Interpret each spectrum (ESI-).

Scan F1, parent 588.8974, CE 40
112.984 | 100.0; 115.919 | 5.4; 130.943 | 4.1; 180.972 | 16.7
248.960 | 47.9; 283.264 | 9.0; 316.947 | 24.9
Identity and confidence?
Likely inorganic or metal-containing ion. Estimated probability 0.80. Retention 674 s.

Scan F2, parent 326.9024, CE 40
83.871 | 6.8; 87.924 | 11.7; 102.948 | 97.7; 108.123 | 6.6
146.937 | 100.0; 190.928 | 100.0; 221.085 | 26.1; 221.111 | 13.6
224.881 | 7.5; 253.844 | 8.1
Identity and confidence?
Likely inorganic or metal-containing ion. Estimated probability 0.80. Retention 673 s.

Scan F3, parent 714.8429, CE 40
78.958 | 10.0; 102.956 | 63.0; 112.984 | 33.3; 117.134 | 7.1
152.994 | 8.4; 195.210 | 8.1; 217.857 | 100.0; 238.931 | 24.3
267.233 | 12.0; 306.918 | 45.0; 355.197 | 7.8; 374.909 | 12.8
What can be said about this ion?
Reads as salt cluster ion (C10H10O20ClNa10-). A better scan would help confirm this. Estimated probability 0.76. Retention 672 s.

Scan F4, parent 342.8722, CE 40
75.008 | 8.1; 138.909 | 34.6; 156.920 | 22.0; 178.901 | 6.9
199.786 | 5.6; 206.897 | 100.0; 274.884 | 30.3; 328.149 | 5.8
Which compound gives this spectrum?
Likely inorganic or metal-containing ion. Estimated probability 0.80. Retention 673 s.

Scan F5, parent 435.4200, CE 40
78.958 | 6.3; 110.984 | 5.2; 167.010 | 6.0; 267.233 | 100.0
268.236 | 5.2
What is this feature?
Tentative formulas, best first: C29H55O2- (43% of fragment height). The first would be C29H56O2 as [M-H]-. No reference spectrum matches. The spectrum may be mixed. Retention 673 s.

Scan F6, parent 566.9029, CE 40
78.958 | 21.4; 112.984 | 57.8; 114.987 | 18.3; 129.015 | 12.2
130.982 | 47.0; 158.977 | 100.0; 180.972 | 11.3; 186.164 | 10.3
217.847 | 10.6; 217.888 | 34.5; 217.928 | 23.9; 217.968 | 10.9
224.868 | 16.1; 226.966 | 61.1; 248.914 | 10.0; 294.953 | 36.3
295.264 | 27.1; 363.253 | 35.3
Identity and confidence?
Likely inorganic or metal-containing ion. Estimated probability 0.80. The spectrum may be mixed. Retention 674 s.

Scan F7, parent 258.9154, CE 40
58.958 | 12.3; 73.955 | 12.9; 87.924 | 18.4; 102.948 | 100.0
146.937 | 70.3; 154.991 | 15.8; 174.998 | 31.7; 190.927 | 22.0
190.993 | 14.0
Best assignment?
Likely inorganic or metal-containing ion. Estimated probability 0.80. Retention 673 s.

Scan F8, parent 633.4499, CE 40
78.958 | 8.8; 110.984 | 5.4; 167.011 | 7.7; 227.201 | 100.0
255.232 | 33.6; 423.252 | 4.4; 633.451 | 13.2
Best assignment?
Likely formula C34H67O8P ([M-H]-, ion C34H66O8P-). Estimated probability 0.97. Retention 673 s.
Candidates for C34H67O8P [M-H]-, with the chance of each: CCCCCCCCCCCCCCCC(=O)OCC(COP(=O)(O)OC)OC(=O)CCCCCCCCCCCCC, p=0.28; CCCCCCCCCCCCCCCC(=O)OC(COC(=O)CCCCCCCCCCCCC)COP(=O)(O)OC, p=0.22; other, p=0.50
Fragment ions: 633.451: C34H66O8P- precursor; 423.252: C20H40O7P-; 255.232: C16H31O2-; 227.201: C14H27O2-; 167.011: C4H8O5P-; 110.984: CH4O4P-; 78.958: O3P-

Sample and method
Species: Edwardsiella tarda
Acquired on: Agilent 6470A
Time: 5 h
Medium: M9 minimal medium
Strain: ATCC 15947
Material: Bacterial cells
Treatment: control (no arginine)
Sample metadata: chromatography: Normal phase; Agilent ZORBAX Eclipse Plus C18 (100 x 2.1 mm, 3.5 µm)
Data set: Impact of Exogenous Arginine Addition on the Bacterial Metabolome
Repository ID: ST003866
